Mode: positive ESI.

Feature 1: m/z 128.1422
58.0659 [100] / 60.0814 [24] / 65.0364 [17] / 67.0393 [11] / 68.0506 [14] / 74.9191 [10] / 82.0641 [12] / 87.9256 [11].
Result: Ion C8H18N+, likely [M+H]+ of C8H17N; structure open. Elutes at 17 s.
Peak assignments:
- 58.0659: C3H8N+
- 60.0814: C3H10N+

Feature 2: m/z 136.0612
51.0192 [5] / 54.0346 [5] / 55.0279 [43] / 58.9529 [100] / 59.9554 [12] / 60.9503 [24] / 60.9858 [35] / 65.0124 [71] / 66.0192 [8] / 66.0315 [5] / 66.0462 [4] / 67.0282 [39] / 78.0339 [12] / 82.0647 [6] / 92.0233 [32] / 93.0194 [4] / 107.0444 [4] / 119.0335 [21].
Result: Ion formula C5H6N5+; adduct and structure open. Elutes at 19 s.

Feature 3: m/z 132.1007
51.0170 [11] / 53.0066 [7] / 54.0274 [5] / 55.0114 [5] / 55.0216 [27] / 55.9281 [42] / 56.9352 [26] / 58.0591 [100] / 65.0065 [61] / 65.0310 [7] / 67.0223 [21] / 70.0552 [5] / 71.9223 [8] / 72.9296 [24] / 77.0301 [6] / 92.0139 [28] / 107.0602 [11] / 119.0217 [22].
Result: Tentative composition C6H14NO2+. A better scan would help confirm this. Much of the strong signal is not assigned to this ion. Elutes at 23 s.

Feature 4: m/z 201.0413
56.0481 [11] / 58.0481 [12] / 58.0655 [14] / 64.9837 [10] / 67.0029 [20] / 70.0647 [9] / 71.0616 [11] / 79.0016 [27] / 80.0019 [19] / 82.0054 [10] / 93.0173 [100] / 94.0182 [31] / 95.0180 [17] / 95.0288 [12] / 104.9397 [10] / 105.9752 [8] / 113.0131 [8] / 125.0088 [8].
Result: Small ions: 70.0647 C4H8N+, 58.0655 C3H8N+, 56.0481 C3H6N+. Elutes at 43 s.

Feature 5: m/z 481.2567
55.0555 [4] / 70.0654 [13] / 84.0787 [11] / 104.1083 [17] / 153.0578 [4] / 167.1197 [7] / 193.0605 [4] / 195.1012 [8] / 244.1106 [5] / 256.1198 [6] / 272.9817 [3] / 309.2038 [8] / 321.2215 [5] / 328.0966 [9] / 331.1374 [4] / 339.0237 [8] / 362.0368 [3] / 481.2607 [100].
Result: Small ions: 104.1083 C5H14NO+, 70.0654 C4H8N+, 55.0555 C4H7+. Often a marker: 104.1083 (choline), 70.0654 (proline immonium); isomers are possible. Elutes at 67 s.

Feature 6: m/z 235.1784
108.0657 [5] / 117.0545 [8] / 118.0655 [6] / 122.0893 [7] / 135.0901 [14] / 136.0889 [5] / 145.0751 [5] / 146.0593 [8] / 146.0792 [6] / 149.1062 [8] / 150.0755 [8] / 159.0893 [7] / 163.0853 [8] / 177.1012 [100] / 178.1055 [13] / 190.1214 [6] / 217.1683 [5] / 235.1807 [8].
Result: Tentative formulas, best first: C14H23N2O+ (56% of fragment height). If right, neutral C14H22N2O, [M+H]+. If C14H23N2O+: assigned ions: 217.1683 C14H21N2+, 190.1214 C12H16NO+, 177.1012 C10H13N2O+, 163.0853 C9H11N2O+, 149.1062 C9H13N2+, 135.0901 C8H11N2+, 118.0655 C8H8N+. Elutes at 80 s.

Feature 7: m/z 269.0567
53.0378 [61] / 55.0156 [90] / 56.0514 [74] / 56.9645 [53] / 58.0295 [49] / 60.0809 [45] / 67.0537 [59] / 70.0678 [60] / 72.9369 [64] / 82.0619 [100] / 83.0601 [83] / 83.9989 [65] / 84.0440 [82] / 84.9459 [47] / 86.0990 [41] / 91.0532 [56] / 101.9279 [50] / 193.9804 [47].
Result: Small ions: 60.0809 C3H10N+, 58.0295 C2H4NO+. Elutes at 93 s.

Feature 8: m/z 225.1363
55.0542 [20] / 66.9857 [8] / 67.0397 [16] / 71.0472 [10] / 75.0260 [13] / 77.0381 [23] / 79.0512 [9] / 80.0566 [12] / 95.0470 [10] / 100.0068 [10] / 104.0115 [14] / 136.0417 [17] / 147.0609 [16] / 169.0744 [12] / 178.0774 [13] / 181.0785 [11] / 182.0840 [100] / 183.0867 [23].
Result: Ion C15H17N2+, likely [M+H]+ of C15H16N2; structure open. A better scan would help confirm this. Elutes at 99 s.
Candidates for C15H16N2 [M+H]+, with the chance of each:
- 1-(2-methylpropyl)-9H-pyrido[3,4-b]indole, CC(C)Cc1nccc2c1[nH]c1ccccc12: 30%
- 1-butyl-9H-pyrido[3,4-b]indole, CCCCc1nccc2c1[nH]c1ccccc12: 14%
- Marinoquinoline B, CC(C)Cc1nc2ccccc2c2cc[nH]c12: 4%
- something else: 52%
Peak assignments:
- 55.0542: C4H7+
- 77.0381: C6H5+
- 169.0744: C11H9N2+

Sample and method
Organism listed for the study: Marine sponges, algae and tunicates
Study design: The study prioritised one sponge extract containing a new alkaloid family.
Method: UPLC-QTOF MS/MS, Agilent 6545
Material: marine sponge n-BuOH extract
Extract: n-BuOH partition of EtOH extract
Dataset: Marine Specimens Lab
MassIVE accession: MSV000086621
